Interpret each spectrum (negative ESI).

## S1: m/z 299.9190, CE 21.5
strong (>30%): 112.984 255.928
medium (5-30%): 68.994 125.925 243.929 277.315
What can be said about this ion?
Reads as inorganic or metal-containing ion. (p = 0.80). tR 26.5 min.

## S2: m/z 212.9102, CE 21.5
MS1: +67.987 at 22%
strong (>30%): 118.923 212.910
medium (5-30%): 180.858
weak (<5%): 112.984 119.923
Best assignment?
Reads as inorganic or metal-containing ion. (p = 0.80). tR 26.5 min.

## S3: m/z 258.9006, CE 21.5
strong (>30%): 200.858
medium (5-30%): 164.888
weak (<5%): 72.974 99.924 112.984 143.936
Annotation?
Reads as inorganic or metal-containing ion. This scan alone may not settle the call. (p = 0.78). tR 26.5 min.

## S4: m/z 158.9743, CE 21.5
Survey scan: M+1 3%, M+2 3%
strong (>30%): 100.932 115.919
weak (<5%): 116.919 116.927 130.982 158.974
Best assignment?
Reads as inorganic or metal-containing ion. (p = 0.80). tR 26.5 min.

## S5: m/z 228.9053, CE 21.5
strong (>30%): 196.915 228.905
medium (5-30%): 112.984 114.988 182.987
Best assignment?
Reads as inorganic or metal-containing ion. (p = 0.80). tR 26.5 min.

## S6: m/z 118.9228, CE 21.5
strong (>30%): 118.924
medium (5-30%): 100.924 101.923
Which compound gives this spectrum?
Reads as inorganic or metal-containing ion. This scan alone may not settle the call. (p = 0.78) The spectrum may be mixed. tR 26.5 min.

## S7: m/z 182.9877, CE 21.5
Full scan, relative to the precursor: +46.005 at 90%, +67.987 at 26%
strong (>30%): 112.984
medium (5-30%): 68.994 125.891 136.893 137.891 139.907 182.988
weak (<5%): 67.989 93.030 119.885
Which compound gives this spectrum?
Reads as inorganic or metal-containing ion. This scan alone may not settle the call. (p = 0.78). tR 26.5 min.

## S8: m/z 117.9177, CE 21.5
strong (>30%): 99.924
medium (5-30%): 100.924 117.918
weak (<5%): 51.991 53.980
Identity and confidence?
Reads as inorganic or metal-containing ion. This scan alone may not settle the call. (p = 0.78) The spectrum may be mixed. tR 26.5 min.

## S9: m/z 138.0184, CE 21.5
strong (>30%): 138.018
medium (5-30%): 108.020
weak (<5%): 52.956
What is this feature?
Reads as inorganic or metal-containing ion. This scan alone may not settle the call. (p = 0.78). tR 26.6 min.

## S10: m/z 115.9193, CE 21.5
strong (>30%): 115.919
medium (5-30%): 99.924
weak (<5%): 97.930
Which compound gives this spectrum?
Reads as inorganic or metal-containing ion. This scan alone may not settle the call. (p = 0.78). tR 26.6 min.

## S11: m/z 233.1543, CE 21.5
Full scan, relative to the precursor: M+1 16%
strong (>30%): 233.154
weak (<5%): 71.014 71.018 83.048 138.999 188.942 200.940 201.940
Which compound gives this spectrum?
Reads as inorganic or metal-containing ion. This scan alone may not settle the call. (p = 0.78). tR 26.6 min.

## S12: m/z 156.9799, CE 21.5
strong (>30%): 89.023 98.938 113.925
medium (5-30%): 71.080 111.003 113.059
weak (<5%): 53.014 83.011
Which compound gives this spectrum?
Reads as inorganic or metal-containing ion. This scan alone may not settle the call. (p = 0.78) The spectrum may be mixed. tR 26.6 min.

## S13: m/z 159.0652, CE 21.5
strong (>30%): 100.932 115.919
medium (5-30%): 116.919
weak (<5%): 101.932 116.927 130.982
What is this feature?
Reads as inorganic or metal-containing ion. (p = 0.80) The spectrum may be mixed. tR 26.6 min.

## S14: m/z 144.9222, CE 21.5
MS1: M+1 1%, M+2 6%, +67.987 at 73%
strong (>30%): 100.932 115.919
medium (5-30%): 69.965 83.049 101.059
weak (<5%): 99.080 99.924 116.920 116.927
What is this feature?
Reads as inorganic or metal-containing ion. (p = 0.80). tR 26.6 min.

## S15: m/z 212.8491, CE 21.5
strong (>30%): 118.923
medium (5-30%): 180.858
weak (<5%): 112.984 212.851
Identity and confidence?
Reads as inorganic or metal-containing ion. (p = 0.80) The spectrum may be mixed. tR 26.6 min.

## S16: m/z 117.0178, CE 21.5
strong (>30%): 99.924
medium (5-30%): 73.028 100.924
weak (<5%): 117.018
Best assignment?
Reads as inorganic or metal-containing ion. (p = 0.80) The spectrum may be mixed. tR 26.6 min.

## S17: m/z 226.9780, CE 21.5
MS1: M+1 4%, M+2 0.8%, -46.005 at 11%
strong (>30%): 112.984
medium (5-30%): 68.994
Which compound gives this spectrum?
Reads as inorganic or metal-containing ion. This scan alone may not settle the call. (p = 0.78). tR 26.6 min.

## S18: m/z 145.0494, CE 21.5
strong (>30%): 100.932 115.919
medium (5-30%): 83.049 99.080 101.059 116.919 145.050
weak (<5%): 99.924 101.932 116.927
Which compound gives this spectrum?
Reads as inorganic or metal-containing ion. (p = 0.80) The spectrum may be mixed. tR 26.6 min.

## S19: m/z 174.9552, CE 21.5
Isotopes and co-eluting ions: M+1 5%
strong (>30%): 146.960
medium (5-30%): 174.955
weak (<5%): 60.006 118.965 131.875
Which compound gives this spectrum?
Reads as inorganic or metal-containing ion. (p = 0.80). tR 26.6 min.

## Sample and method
Source: Solanum lycopersicum
Acquired on: Thermo Q Exactive Plus Orbitrap
Treatment: hypoxia (48 h waterlogging)
Extract: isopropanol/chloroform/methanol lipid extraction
Strain: Moneymaker
Method: C30 reversed phase, negative mode
Material: roots
Dataset: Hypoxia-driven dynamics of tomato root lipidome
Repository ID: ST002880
